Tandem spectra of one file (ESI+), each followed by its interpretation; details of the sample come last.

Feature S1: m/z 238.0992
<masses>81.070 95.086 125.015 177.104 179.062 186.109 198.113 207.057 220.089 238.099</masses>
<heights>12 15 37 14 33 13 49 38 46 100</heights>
<assignment>"C6H9+ (C7H8ClNO lost)" "C7H11+ (C6H6ClNO lost)" "C7H6Cl+ chlorobenzyl" "" "C11H12Cl+ (C2H5NO lost)" "" "" "C12H12ClO+ (CH5N lost)" "C13H15ClN+ (H2O lost)" "precursor"</assignment>
[M+H]+ of C13H16ClNO, probably Ketamine, CNC1(c2ccccc2Cl)CCCCC1=O. Class: Benzene and substituted derivatives. (p = 0.80). RT 6.2 min.
Structure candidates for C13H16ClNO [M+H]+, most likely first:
Ketamine, CNC1(c2ccccc2Cl)CCCCC1=O: 80%
1-(2-Chloro-N-methylbenzimidoyl)cyclopentanol, CN=C(c1ccccc1Cl)C1(O)CCCC1: 5%
1-(2-chlorophenyl)-2-methyliminocyclohexan-1-ol, CN=C1CCCCC1(O)c1ccccc1Cl: 4%
none of these: 11%

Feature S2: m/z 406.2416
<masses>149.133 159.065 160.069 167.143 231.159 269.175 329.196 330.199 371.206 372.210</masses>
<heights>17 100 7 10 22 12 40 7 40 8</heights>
<assignment>"C11H17+" "C7H11O4+" "" "C11H19O+" "C12H23O4+ (C7H13NO4 lost)" "C15H25O4+ (C4H11NO4 lost)" "C17H29O6+ (C2H7NO2 lost)" "" "C19H31O7+ (H2O + NH3 lost)" ""</assignment>
Tentative composition C19H36NO8+. RT 6.2 min.

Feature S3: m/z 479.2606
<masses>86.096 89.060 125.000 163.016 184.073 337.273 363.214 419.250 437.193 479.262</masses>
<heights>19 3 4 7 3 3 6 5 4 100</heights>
Fragments with one fitting formula: 89.060 C4H9O2+, 86.096 C5H12N+. RT 6.2 min.

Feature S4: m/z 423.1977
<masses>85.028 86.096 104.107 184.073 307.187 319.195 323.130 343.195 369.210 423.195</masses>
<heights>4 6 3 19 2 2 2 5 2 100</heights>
Fragments with one fitting formula: 104.107 C5H14NO+, 86.096 C5H12N+, 85.028 C4H5O2+. RT 6.3 min.

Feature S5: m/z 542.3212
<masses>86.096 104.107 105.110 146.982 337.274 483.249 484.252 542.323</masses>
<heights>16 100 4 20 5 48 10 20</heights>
<assignment>"C5H12N+" "C5H14NO+" "" "C2H5NaO4P+" "C21H37O3+" "C23H41NaO7P+ (C3H9N lost)" "" "precursor"</assignment>
C26H50NNaO7P+; most likely C26H50NO7P as [M+Na]+. No structure assigned. Class: Glycerophospholipids. (p = 0.96). RT 6.4 min.

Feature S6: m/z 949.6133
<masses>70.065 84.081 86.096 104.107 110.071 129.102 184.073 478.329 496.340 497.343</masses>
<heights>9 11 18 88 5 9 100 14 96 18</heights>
Fragments with one fitting formula: 129.102 C6H13N2O+, 104.107 C5H14NO+, 86.096 C5H12N+, 84.081 C5H10N+, 70.065 C4H8N+. RT 6.6 min.

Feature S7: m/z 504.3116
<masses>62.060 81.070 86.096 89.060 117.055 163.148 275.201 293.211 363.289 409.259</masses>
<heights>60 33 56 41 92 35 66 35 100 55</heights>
Fragments with one fitting formula: 163.148 C12H19+, 117.055 C5H9O3+, 89.060 C4H9O2+, 86.096 C5H12N+, 81.070 C6H9+, 62.060 C2H8NO+. RT 6.6 min.

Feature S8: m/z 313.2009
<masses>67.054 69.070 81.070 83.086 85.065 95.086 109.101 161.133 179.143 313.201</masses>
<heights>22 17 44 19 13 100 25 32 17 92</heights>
<assignment>"C5H7+" "C5H9+" "C6H9+" "C6H11+" "C5H9O+" "C7H11+" "C8H13+" "C12H17+ (C5H12O5 lost)" "C12H19O+ (C5H10O4 lost)" "precursor"</assignment>
Tentative composition C17H29O5+. (p = 0.78). RT 6.8 min.

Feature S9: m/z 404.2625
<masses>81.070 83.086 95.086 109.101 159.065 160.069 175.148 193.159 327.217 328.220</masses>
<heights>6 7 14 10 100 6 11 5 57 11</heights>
<assignment>"C6H9+" "C6H11+" "C7H11+" "C8H13+" "C7H11O4+" "" "C13H19+" "C13H21O+" "C18H31O5+ (C2H7NO2 lost)" ""</assignment>
C20H38NO7+; most likely C20H34O7 as [M+NH4]+. No structure assigned. This ion alone may not settle the call. (p = 0.79). RT 7.1 min.

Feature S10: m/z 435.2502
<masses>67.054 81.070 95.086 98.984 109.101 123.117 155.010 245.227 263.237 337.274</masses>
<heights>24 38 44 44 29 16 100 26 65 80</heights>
<assignment>"C5H7+" "C6H9+" "C7H11+" "H4O4P+" "C8H13+" "C9H15+" "C3H8O5P+" "C18H29+ (C3H11O7P lost)" "C18H31O+ (C3H9O6P lost)" "C21H37O3+ (H3PO4 lost)"</assignment>
Tentatively the lipid LPA 18:2 (C21H39O7P, [M+H]+). (p = 0.51). RT 7.1 min.

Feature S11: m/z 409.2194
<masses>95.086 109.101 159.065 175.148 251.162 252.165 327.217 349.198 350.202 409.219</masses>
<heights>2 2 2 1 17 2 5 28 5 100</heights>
<assignment>"C7H11+" "C8H13+" "C7H11O4+" "C13H19+" "C13H24NaO3+ (C7H10O4 lost)" "" "C18H31O5+ (C2H3NaO2 lost)" "C18H30NaO5+ (C2H4O2 lost)" "" "precursor"</assignment>
Tentative composition C20H34NaO7+. RT 7.1 min.

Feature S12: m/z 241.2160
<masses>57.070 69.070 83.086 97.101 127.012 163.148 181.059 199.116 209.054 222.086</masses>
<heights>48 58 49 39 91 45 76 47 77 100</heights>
<assignment>"C4H9+ (C11H20O2 lost)" "C5H9+ (C10H20O2 lost)" "C6H11+ (C9H18O2 lost)" "C7H13+ (C8H16O2 lost)" "" "C12H19+ (C3H10O2 lost)" "" "" "" ""</assignment>
Ion formula C15H29O2+; adduct and structure open. (p = 0.96). RT 7.3 min.
Structure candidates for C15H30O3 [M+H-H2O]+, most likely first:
15-hydroxypentadecanoate, O=C(O)CCCCCCCCCCCCCCO: 5%
none of these: 95%

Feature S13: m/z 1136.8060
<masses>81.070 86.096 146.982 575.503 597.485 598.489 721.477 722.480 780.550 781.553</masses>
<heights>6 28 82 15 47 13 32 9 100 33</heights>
Fragments with one fitting formula: 86.096 C5H12N+, 81.070 C6H9+. RT 7.3 min.

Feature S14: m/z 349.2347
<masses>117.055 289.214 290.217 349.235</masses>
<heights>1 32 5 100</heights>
<assignment>"" "C17H30NaO2+ (C2H4O2 lost)" "" "precursor"</assignment>
Tentative composition C19H34NaO4+. (p = 0.89). RT 7.3 min.
Structure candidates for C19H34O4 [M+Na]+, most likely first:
CCC=CC(CC)CC1(C)CC(CC)C(CCOC(C)=O)OO1: 7%
CCC(=O)CC(CC)(CCCC(CC)C1OC1CC)OC(C)=O (in silico): 6%
methyl 16-acetyloxyhexadec-9-enoate, COC(=O)CCCCCCCC=CCCCCCCOC(C)=O: 4%
CCC(=O)CC(CC)(CCCC(C=CCCO)CC)OC(C)=O (in silico): 3%
none of these: 80%

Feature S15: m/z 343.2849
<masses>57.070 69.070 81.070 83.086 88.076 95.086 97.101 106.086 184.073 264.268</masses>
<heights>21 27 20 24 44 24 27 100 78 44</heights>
Fragments with one fitting formula: 106.086 C4H12NO2+, 97.101 C7H13+, 95.086 C7H11+, 88.076 C4H10NO+, 83.086 C6H11+, 81.070 C6H9+, 69.070 C5H9+, 57.070 C4H9+. RT 7.4 min.

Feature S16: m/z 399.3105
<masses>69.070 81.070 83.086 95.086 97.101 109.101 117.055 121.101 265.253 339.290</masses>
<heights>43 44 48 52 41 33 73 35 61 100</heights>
<assignment>"C5H9+" "C6H9+" "C6H11+" "C7H11+" "C7H13+" "C8H13+" "C5H9O3+" "C9H13+" "C18H33O+ (C5H10O4 lost)" "C21H39O3+ (C2H4O2 lost)"</assignment>
Tentative composition C23H43O5+. RT 7.7 min.

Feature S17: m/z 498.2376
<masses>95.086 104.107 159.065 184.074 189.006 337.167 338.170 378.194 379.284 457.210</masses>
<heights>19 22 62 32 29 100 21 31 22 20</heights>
Fragments with one fitting formula: 159.065 C7H11O4+, 104.107 C5H14NO+, 95.086 C7H11+. RT 7.8 min.

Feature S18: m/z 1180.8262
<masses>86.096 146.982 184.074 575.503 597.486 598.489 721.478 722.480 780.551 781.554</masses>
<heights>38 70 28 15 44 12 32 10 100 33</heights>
Fragments with one fitting formula: 86.096 C5H12N+. RT 7.8 min.

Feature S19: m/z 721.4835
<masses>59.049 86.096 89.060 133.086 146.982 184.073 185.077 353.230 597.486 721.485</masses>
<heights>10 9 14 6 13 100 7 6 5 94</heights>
Fragments with one fitting formula: 133.086 C6H13O3+, 89.060 C4H9O2+, 86.096 C5H12N+, 59.049 C3H7O+. RT 7.8 min.

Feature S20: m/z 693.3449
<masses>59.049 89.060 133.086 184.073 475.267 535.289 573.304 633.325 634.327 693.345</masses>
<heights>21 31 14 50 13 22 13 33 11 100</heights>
Precursor loses C2H4O2 to 633.325. Fragments with one fitting formula: 133.086 C6H13O3+, 89.060 C4H9O2+, 59.049 C3H7O+. RT 7.9 min.

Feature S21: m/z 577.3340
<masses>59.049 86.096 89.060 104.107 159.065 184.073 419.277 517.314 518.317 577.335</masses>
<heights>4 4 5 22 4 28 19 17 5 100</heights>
Precursor loses C2H4O2 to 517.314. Fragments with one fitting formula: 104.107 C5H14NO+, 89.060 C4H9O2+, 86.096 C5H12N+, 59.049 C3H7O+. RT 7.9 min.

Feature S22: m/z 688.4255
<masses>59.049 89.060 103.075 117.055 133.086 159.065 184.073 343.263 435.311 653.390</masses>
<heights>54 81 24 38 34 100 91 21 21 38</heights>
Precursor loses H2O + NH3 to 653.390. Fragments with one fitting formula: 159.065 C7H11O4+, 133.086 C6H13O3+, 117.055 C5H9O3+, 103.075 C5H11O2+, 89.060 C4H9O2+, 59.049 C3H7O+. RT 8.0 min.

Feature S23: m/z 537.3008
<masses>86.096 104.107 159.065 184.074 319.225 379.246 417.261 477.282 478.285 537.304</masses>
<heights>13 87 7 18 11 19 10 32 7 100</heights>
Fragments with one fitting formula: 159.065 C7H11O4+, 104.107 C5H14NO+, 86.096 C5H12N+. RT 8.1 min.

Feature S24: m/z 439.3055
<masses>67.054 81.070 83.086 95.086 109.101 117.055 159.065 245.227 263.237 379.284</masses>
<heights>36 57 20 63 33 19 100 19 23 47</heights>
<assignment>"C5H7+" "C6H9+" "C6H11+" "C7H11+" "C8H13+" "C5H9O3+" "C7H11O4+" "C18H29+ (C7H14O6 lost)" "C18H31O+ (C7H12O5 lost)" "C23H39O4+ (C2H4O2 lost)"</assignment>
Tentative composition C25H43O6+. RT 8.1 min.

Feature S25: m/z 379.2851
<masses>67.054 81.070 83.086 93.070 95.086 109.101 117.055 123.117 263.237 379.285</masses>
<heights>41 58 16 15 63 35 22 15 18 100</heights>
<assignment>"C5H7+" "C6H9+" "C6H11+" "C7H9+" "C7H11+" "C8H13+" "C5H9O3+" "C9H15+" "C18H31O+ (C5H8O3 lost)" "precursor"</assignment>
Tentative composition C23H39O4+. RT 8.1 min.

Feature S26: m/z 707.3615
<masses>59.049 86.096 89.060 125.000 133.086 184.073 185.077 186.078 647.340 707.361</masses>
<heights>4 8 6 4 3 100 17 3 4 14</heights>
Fragments with one fitting formula: 89.060 C4H9O2+, 86.096 C5H12N+. RT 8.1 min.

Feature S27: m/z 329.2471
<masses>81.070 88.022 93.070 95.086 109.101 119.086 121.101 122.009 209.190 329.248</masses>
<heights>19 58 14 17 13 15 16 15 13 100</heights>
<assignment>"C6H9+" "" "C7H9+" "C7H11+" "C8H13+" "C9H11+" "C9H13+" "" "C14H25O+ (C8H8O lost)" "precursor"</assignment>
Ion formula C22H33O2+; adduct and structure open. (p = 1.00). RT 8.1 min.

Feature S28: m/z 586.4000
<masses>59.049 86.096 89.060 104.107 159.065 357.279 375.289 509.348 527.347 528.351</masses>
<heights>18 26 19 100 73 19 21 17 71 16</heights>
Fragments with one fitting formula: 159.065 C7H11O4+, 104.107 C5H14NO+, 89.060 C4H9O2+, 86.096 C5H12N+, 59.049 C3H7O+. RT 8.2 min.

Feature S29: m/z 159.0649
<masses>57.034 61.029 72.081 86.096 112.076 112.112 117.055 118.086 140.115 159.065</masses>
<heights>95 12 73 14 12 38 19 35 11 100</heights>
Precursor loses C2H2O to 117.055. Fragments with one fitting formula: 117.055 C5H9O3+, 61.029 C2H5O2+, 57.034 C3H5O+. RT 8.2 min.

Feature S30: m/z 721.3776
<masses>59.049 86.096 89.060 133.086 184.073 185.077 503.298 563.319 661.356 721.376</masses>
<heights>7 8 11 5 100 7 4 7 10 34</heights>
Fragments with one fitting formula: 133.086 C6H13O3+, 89.060 C4H9O2+, 86.096 C5H12N+, 59.049 C3H7O+. RT 8.3 min.

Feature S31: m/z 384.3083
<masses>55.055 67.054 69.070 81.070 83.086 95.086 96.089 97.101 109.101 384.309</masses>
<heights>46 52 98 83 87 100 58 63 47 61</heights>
Fragments with one fitting formula: 109.101 C8H13+, 97.101 C7H13+, 95.086 C7H11+, 83.086 C6H11+, 81.070 C6H9+, 69.070 C5H9+, 67.054 C5H7+, 55.055 C4H7+. RT 8.3 min.

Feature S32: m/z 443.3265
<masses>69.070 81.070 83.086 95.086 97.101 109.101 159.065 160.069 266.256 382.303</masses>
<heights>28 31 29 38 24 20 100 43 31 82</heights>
Fragments with one fitting formula: 159.065 C7H11O4+, 109.101 C8H13+, 97.101 C7H13+, 95.086 C7H11+, 83.086 C6H11+, 81.070 C6H9+, 69.070 C5H9+. RT 8.4 min.

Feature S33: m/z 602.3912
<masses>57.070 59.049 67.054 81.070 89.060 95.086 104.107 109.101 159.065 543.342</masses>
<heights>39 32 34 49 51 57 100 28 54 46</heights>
Fragments with one fitting formula: 159.065 C7H11O4+, 109.101 C8H13+, 104.107 C5H14NO+, 95.086 C7H11+, 89.060 C4H9O2+, 81.070 C6H9+, 67.054 C5H7+, 59.049 C3H7O+, 57.070 C4H9+. Ranked ion formulas (unconfirmed): C31H56NO10+ (score 0.47, explains 96%). RT 8.5 min.

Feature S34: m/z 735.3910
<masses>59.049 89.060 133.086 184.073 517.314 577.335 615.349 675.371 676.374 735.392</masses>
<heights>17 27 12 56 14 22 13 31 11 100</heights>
Precursor loses C2H4O2 to 675.371. Fragments with one fitting formula: 133.086 C6H13O3+, 89.060 C4H9O2+, 59.049 C3H7O+. RT 8.5 min.

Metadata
Source: Baboon
Mass spectrometer: Q Exactive
Preparation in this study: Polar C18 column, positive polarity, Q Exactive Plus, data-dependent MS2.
Study design: Untargeted LC-MS/MS profiling of baboon blood samples run in positive mode with a pooled QC.
Material: blood
Method: Polar C18, positive polarity, Q Exactive Plus, ddMS2
Dataset: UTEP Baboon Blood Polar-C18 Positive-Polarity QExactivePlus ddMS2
